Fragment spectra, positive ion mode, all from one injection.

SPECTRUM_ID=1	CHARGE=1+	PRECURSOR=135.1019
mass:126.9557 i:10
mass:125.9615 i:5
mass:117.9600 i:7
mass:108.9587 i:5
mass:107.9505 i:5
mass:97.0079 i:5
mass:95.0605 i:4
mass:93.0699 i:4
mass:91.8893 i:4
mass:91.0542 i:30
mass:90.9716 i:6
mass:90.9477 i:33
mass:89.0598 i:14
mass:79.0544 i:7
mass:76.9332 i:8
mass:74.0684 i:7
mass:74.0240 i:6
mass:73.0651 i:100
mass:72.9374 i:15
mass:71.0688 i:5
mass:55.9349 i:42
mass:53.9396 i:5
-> Ion formula C6H15O3+; adduct and structure open. A better scan would help confirm this. RT = 0.8 min

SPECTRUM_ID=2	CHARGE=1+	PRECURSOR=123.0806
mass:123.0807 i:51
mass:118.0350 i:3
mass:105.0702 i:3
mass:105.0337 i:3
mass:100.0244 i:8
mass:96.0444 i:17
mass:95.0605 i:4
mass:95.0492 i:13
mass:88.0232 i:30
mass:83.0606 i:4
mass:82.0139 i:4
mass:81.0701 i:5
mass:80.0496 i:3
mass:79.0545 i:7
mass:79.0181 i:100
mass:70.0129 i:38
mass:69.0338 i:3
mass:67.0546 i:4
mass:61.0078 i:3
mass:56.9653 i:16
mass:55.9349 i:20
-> Ion C8H11O+, likely [M+H]+ of C8H10O; structure open. RT = 0.7 min

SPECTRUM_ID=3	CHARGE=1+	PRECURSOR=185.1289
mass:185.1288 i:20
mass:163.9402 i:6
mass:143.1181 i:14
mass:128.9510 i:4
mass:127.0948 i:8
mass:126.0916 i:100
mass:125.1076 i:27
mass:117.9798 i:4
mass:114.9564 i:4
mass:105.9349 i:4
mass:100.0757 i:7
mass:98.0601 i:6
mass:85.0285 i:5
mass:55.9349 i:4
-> Ion C9H17N2O2+, likely [M+H]+ of C9H16N2O2; structure open. (p = 0.87). RT = 0.6 min.
Peak formulas, by exact mass: 85.0285 C4H5O2+ (C5H12N2 lost); 98.0601 C5H8NO+ (C4H9NO lost); 100.0757 C5H10NO+ (C4H7NO lost); 125.1076 C7H13N2+ (C2H4O2 lost); 126.0916 C7H12NO+ (C2H5NO lost); 143.1181 C7H15N2O+ (C2H2O lost); 185.1288 C9H17N2O2+ (precursor)
Possible structures for C9H16N2O2 [M+H]+ (probability): 51% N-[3-(2-oxopyrrolidin-1-yl)propyl]acetamide, CC(=O)NCCCN1CCCC1=O; 49% not listed

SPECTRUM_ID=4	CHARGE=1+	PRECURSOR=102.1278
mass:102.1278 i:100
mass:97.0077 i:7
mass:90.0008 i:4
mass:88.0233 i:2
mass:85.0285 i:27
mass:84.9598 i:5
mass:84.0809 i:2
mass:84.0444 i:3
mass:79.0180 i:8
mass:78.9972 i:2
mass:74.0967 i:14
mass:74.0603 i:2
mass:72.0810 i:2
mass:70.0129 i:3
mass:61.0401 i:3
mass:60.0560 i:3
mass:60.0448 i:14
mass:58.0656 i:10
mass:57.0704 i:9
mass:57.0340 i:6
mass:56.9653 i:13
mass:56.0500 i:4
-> Ion C6H16N+, likely [M+H]+ of C6H15N; structure open. RT = 0.7 min

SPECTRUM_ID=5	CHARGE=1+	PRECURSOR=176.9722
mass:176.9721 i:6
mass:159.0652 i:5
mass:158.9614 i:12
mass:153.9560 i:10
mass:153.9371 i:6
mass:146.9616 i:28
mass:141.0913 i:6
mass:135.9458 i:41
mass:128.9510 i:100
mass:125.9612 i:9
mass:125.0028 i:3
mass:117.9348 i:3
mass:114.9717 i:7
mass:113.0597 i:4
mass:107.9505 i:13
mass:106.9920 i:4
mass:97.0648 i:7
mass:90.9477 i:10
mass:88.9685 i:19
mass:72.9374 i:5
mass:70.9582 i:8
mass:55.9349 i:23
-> Reads as inorganic or metal-containing ion. (p = 0.80). RT = 0.6 min

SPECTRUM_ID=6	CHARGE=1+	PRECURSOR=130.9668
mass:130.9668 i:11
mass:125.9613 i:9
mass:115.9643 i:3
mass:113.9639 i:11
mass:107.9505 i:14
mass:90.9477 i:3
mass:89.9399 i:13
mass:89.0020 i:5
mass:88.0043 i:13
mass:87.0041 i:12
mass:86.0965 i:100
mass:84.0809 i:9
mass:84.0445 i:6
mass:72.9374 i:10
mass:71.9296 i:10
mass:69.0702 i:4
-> Likely iron adduct ion: FeC2H5NO2+. A better scan would help confirm this. (p = 0.95). RT = 0.7 min

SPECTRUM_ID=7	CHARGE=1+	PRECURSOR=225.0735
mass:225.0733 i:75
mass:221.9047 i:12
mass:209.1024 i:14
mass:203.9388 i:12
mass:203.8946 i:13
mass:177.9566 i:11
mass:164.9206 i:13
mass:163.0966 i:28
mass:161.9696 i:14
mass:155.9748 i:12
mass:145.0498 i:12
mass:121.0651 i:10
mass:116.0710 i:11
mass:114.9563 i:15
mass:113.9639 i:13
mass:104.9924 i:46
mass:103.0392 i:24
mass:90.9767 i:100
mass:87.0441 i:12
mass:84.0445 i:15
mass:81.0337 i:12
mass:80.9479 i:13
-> Ion formula probably C9H14NaO5+. Another ion of the same compound would help confirm this. Much of the strong signal is not assigned to this ion. RT = 0.6 min

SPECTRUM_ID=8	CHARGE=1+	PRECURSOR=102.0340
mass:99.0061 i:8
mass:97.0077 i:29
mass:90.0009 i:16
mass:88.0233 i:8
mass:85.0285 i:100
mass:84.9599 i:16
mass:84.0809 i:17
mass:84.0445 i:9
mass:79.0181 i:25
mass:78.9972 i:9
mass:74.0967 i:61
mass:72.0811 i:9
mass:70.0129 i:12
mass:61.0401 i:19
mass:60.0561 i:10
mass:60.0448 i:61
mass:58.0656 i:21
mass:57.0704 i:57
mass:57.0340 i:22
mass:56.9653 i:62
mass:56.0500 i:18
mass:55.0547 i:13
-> Unknown. RT = 0.7 min

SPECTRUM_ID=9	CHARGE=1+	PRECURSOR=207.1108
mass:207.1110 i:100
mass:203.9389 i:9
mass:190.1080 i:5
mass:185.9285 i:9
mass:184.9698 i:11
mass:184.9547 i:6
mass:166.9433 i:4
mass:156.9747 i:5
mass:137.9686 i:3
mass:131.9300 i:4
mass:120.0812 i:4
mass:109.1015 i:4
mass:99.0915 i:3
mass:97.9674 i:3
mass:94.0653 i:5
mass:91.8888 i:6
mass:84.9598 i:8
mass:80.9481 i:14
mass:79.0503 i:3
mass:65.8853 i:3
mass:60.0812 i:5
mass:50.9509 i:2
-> Reads as inorganic or metal-containing ion. A better scan would help confirm this. (p = 0.78). RT = 0.7 min

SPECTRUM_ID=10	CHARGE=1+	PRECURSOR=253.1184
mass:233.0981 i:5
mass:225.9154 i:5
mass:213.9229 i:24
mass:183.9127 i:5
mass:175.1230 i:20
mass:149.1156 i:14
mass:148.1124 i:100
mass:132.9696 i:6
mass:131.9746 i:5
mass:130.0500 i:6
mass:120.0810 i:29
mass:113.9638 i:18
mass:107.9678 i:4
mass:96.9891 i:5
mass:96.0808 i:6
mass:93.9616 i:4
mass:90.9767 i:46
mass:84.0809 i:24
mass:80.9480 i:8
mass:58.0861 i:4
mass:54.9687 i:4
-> Ion formula C12H17N2O4+; adduct and structure open. A better scan would help confirm this. (p = 0.97). RT = 0.7 min.
Peak formulas, by exact mass: 84.0809 C5H10N+ (C7H7NO4 lost); 96.0808 C6H10N+ (C6H7NO4 lost); 120.0810 C8H10N+ (C4H7NO4 lost); 130.0500 C5H8NO3+ (C7H9NO lost); 148.1124 C10H14N+ (C2H3NO4 lost); 175.1230 C11H15N2+ (CH2O4 lost)

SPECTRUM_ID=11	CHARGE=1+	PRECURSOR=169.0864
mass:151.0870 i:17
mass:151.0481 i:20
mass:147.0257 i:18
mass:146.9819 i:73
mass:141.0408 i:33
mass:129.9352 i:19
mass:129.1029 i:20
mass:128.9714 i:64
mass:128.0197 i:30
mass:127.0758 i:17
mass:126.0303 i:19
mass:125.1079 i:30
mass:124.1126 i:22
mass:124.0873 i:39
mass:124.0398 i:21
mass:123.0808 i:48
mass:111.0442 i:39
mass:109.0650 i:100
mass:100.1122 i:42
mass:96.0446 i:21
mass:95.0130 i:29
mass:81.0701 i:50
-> Losses from the precursor: C2H2O to 127.0758, CH2O2 to 123.0808, C2H4O2 to 109.0650. Low-mass fragments fit 127.0758 C7H11O2+, 124.0873 C6H10N3+, 124.0398 C6H6NO2+, 123.0808 C8H11O+, 111.0442 C6H7O2+, 109.0650 C7H9O+, 96.0446 C5H6NO+, 95.0130 C5H3O2+, 81.0701 C6H9+. RT = 0.6 min

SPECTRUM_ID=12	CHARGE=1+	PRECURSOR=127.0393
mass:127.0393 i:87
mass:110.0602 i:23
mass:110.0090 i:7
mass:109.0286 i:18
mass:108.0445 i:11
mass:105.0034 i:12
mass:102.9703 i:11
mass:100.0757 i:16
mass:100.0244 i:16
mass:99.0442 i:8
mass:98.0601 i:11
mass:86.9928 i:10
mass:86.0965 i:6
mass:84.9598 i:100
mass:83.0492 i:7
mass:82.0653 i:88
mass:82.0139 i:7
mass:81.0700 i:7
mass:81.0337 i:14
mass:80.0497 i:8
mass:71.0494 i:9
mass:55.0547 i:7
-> Ion formula C6H7O3+; adduct and structure open. A better scan would help confirm this. Much of the strong signal is not assigned to this ion. RT = 0.6 min

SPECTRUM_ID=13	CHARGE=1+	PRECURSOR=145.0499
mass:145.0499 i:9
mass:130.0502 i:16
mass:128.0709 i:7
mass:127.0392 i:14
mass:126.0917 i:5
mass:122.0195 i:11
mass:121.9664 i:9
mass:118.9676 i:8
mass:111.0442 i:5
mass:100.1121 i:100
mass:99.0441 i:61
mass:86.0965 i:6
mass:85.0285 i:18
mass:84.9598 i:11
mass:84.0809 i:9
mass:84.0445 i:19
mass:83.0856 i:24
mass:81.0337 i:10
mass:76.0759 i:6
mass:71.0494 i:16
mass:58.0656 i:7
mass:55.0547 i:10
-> Ion formula probably C6H9O4+. RT = 0.6 min

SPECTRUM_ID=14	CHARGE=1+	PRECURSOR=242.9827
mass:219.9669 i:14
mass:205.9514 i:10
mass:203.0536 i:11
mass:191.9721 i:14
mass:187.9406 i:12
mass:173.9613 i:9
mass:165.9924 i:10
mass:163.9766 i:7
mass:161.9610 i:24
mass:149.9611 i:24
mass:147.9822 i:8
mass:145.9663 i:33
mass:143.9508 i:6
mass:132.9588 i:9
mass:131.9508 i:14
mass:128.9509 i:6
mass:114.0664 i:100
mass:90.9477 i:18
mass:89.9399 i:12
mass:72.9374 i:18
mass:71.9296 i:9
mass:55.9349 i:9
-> Reads as inorganic or metal-containing ion. (p = 0.80). RT = 0.6 min

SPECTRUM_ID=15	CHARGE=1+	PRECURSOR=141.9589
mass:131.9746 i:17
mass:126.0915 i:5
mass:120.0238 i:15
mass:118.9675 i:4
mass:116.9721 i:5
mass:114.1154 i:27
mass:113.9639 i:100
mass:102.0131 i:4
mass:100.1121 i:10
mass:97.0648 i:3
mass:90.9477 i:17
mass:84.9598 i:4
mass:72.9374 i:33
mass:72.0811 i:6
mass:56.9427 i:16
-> Reads as inorganic or metal-containing ion. (p = 0.80). RT = 0.6 min

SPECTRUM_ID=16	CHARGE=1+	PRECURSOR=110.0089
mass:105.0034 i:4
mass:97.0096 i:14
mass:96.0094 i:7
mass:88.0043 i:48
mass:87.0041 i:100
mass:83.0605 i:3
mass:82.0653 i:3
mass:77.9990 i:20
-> Likely magnesium adduct ion: MgC3H4NO2+. (p = 0.94). RT = 0.7 min

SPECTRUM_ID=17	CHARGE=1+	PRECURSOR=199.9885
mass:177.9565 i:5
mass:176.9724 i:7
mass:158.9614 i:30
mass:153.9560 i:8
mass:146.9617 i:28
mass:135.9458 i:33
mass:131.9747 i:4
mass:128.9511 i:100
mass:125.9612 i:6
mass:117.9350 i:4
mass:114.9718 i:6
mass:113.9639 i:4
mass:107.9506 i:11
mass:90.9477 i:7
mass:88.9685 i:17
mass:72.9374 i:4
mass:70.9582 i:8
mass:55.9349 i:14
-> Reads as inorganic or metal-containing ion. (p = 0.80). RT = 0.6 min

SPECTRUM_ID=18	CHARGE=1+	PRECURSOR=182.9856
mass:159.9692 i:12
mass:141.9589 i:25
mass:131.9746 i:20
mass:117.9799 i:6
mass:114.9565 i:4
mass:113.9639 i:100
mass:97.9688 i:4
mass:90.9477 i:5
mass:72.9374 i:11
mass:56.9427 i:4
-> Reads as inorganic or metal-containing ion. (p = 0.80). RT = 0.7 min

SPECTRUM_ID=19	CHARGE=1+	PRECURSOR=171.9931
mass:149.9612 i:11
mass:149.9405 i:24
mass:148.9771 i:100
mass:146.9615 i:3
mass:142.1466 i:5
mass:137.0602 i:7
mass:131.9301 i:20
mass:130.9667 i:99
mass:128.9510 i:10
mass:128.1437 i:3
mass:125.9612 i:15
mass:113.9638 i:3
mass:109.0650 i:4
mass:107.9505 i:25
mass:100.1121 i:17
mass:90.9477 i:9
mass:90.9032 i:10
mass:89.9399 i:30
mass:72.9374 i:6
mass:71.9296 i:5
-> Reads as inorganic or metal-containing ion. (p = 0.80). RT = 0.7 min

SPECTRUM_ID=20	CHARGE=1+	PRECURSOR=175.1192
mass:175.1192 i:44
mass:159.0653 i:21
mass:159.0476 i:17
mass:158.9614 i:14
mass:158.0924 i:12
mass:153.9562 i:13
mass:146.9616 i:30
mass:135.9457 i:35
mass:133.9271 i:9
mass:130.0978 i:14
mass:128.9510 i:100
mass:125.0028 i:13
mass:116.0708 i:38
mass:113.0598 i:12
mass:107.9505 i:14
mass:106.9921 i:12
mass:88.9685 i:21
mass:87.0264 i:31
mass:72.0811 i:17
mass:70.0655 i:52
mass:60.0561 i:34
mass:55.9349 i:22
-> Ion formula C6H15N4O2+; adduct and structure open. Much of the strong signal is not assigned to this ion. RT = 0.6 min

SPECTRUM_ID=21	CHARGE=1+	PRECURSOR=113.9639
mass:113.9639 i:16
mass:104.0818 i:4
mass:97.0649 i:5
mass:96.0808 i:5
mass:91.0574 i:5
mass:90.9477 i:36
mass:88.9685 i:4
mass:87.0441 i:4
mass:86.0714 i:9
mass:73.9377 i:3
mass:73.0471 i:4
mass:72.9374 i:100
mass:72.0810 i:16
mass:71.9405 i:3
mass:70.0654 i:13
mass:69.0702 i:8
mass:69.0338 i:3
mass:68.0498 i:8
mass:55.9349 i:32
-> Likely iron adduct ion: FeC2H4NO+. (p = 0.97). RT = 0.7 min

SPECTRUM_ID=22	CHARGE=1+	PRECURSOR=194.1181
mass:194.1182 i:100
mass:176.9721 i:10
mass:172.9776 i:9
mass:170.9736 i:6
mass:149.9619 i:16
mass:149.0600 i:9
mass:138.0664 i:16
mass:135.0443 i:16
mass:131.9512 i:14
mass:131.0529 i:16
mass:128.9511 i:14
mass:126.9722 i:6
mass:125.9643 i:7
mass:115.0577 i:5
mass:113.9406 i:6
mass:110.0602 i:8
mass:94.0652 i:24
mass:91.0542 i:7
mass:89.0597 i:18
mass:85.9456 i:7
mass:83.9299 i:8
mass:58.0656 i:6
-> Ion formula probably C11H16NO2+. A better scan would help confirm this. RT = 0.6 min

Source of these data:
Species: Homo sapiens
Acquired on: Q Exactive
Study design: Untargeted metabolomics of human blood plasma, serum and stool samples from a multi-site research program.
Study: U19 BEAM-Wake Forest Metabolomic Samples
